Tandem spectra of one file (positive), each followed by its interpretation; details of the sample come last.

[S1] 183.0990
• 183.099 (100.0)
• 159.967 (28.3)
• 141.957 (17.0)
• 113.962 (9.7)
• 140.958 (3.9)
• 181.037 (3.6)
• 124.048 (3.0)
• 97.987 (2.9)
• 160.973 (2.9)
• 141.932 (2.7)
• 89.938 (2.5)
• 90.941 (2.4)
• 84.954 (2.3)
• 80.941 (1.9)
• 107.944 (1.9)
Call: Likely inorganic or metal-containing ion. Confidence 0.80. RT = 1.5 min

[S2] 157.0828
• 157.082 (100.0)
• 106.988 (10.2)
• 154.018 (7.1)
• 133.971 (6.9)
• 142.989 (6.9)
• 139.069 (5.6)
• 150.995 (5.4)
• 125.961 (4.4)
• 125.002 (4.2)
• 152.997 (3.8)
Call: Tentative composition C6H14NaO3+. The call may need more than this one scan. RT = 1.0 min

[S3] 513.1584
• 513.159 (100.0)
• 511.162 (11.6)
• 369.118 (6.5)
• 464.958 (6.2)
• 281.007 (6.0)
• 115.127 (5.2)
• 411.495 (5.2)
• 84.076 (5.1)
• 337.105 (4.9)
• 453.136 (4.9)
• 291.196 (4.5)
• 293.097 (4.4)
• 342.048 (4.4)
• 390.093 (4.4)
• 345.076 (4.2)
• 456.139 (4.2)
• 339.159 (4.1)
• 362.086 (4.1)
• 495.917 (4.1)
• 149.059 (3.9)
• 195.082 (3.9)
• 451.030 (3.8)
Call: Tentative composition C21H30NaO13+. This scan alone may not settle the call. RT = 2.2 min

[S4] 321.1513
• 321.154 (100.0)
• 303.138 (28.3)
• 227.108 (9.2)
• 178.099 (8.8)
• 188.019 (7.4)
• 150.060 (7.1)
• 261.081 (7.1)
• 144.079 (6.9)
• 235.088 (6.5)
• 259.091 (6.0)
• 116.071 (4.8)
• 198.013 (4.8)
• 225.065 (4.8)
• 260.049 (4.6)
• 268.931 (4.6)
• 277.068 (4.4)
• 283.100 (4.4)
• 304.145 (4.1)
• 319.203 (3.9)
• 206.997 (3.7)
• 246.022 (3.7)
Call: Losses from the precursor: H2O to 303.138. Low-mass fragments fit 116.071 C5H10NO2+. RT = 2.1 min

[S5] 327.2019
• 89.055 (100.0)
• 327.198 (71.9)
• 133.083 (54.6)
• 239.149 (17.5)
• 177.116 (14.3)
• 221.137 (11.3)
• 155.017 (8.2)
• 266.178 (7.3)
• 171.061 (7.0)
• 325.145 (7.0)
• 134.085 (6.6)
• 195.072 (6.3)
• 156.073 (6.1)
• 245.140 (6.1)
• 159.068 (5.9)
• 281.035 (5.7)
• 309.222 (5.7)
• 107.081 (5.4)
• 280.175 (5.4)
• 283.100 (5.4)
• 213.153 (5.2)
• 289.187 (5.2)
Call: Tentative composition C14H31O8+. Much of the strong signal is not assigned to this ion. RT = 2.3 min

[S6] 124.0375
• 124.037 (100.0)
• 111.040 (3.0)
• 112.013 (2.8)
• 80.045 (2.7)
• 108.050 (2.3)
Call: Tentative composition C4H7NNaO2+. This scan alone may not settle the call. RT = 0.3 min

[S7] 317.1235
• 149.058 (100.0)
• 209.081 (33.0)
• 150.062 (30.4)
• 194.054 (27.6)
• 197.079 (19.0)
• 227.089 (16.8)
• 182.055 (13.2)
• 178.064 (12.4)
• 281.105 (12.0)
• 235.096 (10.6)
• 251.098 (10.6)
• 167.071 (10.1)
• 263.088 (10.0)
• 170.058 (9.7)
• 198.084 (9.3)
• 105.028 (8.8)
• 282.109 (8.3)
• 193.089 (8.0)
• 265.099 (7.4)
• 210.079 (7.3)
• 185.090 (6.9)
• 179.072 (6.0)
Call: Ion C14H21O8+, likely [M+H]+ of C14H20O8; structure open. This scan alone may not settle the call. Confidence 0.92. RT = 2.3 min.
Annotated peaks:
- 263.088 C14H15O5+ loss of 3 H2O
- 235.096 C13H15O4+ loss of CH6O4
- 227.089 C11H15O5+ loss of C3H6O3
- 209.081 C11H13O4+ loss of C3H8O4
- 197.079 C10H13O4+ loss of C4H8O4
- 167.071 C9H11O3+ loss of C5H10O5
- 149.058 C9H9O2+ loss of C5H12O6

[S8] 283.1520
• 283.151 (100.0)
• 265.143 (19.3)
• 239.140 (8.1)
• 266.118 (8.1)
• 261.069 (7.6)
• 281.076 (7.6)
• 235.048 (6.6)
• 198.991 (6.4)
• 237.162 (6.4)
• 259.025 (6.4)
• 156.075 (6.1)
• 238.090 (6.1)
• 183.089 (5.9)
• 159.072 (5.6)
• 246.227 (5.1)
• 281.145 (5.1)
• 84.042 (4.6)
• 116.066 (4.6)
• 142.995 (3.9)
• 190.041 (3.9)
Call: Tentative composition C15H23O5+. This scan alone may not settle the call. RT = 2.4 min

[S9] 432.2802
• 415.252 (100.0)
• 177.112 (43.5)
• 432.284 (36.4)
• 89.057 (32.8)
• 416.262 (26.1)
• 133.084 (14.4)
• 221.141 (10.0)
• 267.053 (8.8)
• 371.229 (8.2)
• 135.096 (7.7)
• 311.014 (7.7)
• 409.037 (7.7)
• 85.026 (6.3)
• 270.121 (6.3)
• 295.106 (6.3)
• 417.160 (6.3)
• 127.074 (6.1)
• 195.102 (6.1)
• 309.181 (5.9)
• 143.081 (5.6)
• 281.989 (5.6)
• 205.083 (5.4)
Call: Tentative composition C18H42NO10+. Another ion of the same compound would help confirm this. Confidence 0.89. RT = 2.5 min.
Annotated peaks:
- 415.252 C18H39O10+ loss of NH3
- 371.229 C16H35O9+ loss of C2H7NO
- 205.083 C12H13O3+
- 195.102 C11H15O3+
- 177.112 C8H17O4+
- 133.084 C6H13O3+
- 127.074 C7H11O2+

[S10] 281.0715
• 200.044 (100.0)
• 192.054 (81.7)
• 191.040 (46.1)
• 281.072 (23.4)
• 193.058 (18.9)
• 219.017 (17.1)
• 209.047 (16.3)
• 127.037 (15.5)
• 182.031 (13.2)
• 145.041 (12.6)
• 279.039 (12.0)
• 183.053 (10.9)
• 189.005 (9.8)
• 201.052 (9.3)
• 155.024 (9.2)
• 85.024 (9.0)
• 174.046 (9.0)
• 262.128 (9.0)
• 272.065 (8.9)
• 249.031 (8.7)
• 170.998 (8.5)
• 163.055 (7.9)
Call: Reads as calcium adduct ion (CaC12H17O5+). Confidence 0.55. RT = 0.2 min

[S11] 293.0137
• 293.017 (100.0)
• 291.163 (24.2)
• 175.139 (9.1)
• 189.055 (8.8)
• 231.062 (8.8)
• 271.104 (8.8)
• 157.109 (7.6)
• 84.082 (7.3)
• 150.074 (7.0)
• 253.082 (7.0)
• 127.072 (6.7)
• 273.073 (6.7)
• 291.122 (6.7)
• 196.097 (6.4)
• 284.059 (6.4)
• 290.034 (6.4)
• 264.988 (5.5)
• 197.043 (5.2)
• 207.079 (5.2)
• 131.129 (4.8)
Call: Low-mass fragments fit 84.082 C5H10N+. Often a marker: 84.082 (lysine or pipecolate immonium); isomers are possible. RT = 2.4 min

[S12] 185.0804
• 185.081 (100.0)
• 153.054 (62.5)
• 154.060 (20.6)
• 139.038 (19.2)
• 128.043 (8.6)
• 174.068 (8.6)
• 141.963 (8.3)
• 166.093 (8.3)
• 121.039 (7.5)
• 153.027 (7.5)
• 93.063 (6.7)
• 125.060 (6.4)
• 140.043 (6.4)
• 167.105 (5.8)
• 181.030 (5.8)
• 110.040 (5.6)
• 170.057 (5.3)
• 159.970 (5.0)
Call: Tentatively 3,4,5-Trimethoxyphenol, COc1cc(O)cc(OC)c1OC or a related isomer (C9H12O4, [M+H]+). Confidence 0.55. RT = 2.3 min.
Annotated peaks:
- 185.081 precursor
- 153.054 C8H9O3+ loss of CH4O
- 139.038 C7H7O3+ loss of C2H6O
- 125.060 C7H9O2+ loss of C2H4O2
Possible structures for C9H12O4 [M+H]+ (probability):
- 3,4,5-Trimethoxyphenol, COc1cc(O)cc(OC)c1OC: 0.33
- 2,4,5-trimethoxyphenol, COc1cc(OC)c(OC)cc1O: 0.12
- 2,3,5-trimethoxyphenol, COc1cc(O)c(OC)c(OC)c1: 0.07
- not listed: 0.48

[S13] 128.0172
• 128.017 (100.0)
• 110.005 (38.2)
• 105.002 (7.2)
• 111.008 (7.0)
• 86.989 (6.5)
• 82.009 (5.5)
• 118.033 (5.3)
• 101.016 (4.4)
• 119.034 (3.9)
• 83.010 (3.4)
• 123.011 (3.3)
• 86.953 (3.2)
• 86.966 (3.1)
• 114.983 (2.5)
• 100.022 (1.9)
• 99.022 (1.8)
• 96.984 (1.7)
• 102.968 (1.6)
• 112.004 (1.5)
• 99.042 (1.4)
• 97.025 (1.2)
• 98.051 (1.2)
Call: Ion C5H6NOS+, likely [M+H]+ of C5H5NOS; structure open. This scan alone may not settle the call. Confidence 0.74. RT = 0.2 min.
Annotated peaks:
- 128.017 precursor
- 110.005 C5H4NS+ loss of H2O
- 100.022 C4H6NS+ loss of CO
- 86.989 C3H3OS+ loss of C2H3N
Possible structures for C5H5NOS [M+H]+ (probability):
- Pyrithione, On1ccccc1=S: 0.29
- 5-sulfanyl-1H-pyridin-2-one, O=c1ccc(S)c[nH]1: 0.05
- not listed: 0.66

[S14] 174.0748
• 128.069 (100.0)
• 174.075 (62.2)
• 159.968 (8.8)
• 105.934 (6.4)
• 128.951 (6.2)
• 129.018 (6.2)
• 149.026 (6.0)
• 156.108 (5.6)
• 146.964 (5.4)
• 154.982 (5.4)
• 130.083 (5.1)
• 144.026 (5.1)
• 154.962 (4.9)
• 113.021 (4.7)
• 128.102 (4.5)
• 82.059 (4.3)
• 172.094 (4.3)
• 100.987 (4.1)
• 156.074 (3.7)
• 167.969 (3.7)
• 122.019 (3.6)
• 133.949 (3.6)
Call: Ion C7H12NO4+, likely [M+H]+ of C7H11NO4; structure open. This scan alone may not settle the call. Confidence 0.88. RT = 0.3 min.
Annotated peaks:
- 174.075 precursor
- 129.018 C5H5O4+ loss of C2H7N
- 128.069 C6H10NO2+ loss of CH2O2
- 100.987 C3HO4+ loss of C4H11N
Possible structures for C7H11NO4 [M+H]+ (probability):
- ACPD, NC1(C(=O)O)CCC(C(=O)O)C1: 0.25
- not listed: 0.75

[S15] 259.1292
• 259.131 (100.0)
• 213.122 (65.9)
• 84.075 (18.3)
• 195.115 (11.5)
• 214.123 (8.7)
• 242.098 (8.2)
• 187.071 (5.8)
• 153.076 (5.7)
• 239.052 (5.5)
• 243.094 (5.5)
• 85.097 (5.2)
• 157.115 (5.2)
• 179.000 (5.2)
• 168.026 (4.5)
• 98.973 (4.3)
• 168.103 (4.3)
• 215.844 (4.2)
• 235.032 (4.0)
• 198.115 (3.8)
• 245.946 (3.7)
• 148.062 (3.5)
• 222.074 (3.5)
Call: Tentative composition C11H19N2O5+. Confidence 0.53. RT = 0.3 min.
Annotated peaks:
- 259.131 precursor
- 243.094 C10H15N2O5+ loss of CH4
- 213.122 C10H17N2O3+ loss of CH2O2
- 187.071 C7H11N2O4+ loss of C4H8O
- 168.103 C9H14NO2+ loss of C2H5NO3
- 153.076 C5H13O5+ loss of C6H6N2

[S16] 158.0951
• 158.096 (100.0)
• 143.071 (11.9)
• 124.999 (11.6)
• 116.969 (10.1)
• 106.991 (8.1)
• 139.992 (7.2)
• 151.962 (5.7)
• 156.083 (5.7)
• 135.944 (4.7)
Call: Tentative composition C11H12N+. This scan alone may not settle the call. RT = 2.2 min

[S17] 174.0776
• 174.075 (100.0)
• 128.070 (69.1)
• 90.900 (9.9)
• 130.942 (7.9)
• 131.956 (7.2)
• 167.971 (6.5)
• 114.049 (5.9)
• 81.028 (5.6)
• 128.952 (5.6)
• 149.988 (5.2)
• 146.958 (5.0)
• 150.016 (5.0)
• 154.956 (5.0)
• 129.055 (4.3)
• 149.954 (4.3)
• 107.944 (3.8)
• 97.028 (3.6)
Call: Ion C7H12NO4+, likely [M+H]+ of C7H11NO4; structure open. This scan alone may not settle the call. Confidence 0.78. RT = 0.3 min.
Annotated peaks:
- 174.075 precursor
- 129.055 C6H9O3+ loss of CH3NO
- 128.070 C6H10NO2+ loss of CH2O2
- 97.028 C5H5O2+ loss of C2H7NO2

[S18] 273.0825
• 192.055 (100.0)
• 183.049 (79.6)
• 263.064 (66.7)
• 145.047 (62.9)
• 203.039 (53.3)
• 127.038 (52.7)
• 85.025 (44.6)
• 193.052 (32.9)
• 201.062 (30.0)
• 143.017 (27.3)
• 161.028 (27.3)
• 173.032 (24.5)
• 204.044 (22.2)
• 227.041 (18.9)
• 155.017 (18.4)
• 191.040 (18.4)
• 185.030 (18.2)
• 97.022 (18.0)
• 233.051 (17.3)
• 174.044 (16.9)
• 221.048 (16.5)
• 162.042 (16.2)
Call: Losses from the precursor: C2H6O to 227.041. RT = 0.2 min

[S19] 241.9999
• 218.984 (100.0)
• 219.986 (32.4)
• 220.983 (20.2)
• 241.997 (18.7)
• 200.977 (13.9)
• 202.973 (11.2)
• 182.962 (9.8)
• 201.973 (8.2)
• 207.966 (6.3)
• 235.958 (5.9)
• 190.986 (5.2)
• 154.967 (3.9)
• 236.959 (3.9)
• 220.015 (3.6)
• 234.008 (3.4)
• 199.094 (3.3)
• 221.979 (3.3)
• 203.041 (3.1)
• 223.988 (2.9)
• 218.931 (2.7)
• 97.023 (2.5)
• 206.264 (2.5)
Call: Likely inorganic or metal-containing ion. Confidence 0.80. RT = 0.2 min

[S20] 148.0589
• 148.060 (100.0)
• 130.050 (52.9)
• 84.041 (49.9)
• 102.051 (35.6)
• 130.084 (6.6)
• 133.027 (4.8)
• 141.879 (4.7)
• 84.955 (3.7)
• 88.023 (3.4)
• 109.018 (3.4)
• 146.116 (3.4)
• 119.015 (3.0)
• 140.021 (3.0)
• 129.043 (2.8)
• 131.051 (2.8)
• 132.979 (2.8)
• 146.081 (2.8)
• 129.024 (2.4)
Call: Tentative composition C5H10NO4+. This scan alone may not settle the call. RT = 0.3 min

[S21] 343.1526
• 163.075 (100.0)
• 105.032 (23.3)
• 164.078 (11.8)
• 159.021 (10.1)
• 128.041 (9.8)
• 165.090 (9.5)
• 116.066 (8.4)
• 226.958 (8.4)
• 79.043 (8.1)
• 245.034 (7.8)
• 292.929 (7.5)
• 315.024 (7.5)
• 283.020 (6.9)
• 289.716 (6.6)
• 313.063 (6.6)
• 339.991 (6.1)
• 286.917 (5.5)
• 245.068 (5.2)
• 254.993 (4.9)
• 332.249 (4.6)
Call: [M+H]+ of C20H22O5; best candidate, uncertain: Di(propylene glycol) dibenzoate, CC(COCC(C)OC(=O)c1ccccc1)OC(=O)c1ccccc1. Confidence 0.68. RT = 1.3 min.
Annotated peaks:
- 165.090 C10H13O2+ loss of C10H10O3
- 163.075 C10H11O2+ loss of C10H12O3
- 105.032 C7H5O+
Possible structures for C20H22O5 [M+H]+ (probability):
- Di(propylene glycol) dibenzoate, CC(COCC(C)OC(=O)c1ccccc1)OC(=O)c1ccccc1: 0.68
- 2-(2-benzoyloxypropoxy)propyl benzoate, CC(COC(=O)c1ccccc1)OCC(C)OC(=O)c1ccccc1: 0.08
- 3-(3-benzoyloxypropoxy)propyl benzoate, O=C(OCCCOCCCOC(=O)c1ccccc1)c1ccccc1: 0.07
- not listed: 0.17

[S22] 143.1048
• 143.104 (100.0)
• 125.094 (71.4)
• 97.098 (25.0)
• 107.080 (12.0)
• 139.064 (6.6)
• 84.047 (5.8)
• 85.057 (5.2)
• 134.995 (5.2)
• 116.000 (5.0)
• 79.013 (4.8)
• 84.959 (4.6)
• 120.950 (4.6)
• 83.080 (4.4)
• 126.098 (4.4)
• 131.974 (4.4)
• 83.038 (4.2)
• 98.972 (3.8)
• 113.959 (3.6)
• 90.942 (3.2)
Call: Tentative composition C6H16NaO2+. Another ion of the same compound would help confirm this. Confidence 0.80. RT = 1.5 min.
Annotated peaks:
- 143.104 precursor
- 125.094 C6H14NaO+ loss of H2O

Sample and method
Organism or sample type: Homo sapiens
Acquired on: maXis
Sample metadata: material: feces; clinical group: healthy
Study: DrugMetabolism
Keywords: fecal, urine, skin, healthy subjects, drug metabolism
